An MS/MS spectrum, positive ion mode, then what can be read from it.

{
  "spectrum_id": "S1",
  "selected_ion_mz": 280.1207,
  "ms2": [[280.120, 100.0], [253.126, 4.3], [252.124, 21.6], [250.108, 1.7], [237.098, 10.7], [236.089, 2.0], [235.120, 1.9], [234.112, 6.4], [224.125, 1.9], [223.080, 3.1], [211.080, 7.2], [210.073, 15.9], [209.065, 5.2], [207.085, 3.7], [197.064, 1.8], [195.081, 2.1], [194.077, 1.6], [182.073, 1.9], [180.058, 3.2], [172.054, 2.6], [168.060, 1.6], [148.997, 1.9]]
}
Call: Precursor loses CO to 252.124. Observed at 0.7 min.

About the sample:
Sample origin: Moorena bouillonii
Acquired on: impact HD
Sample metadata: material: cyanobacterial biomass; latitude and longitude as deposited: 10.55 S, 151.04 E; shrimp association: shrimp; extract: dichloromethane-methanol (2:1); setting: Papua New Guinea
Data set: Moorena bouillonii extracts
Tags: Cyanobacterium, Moorena bouillonii
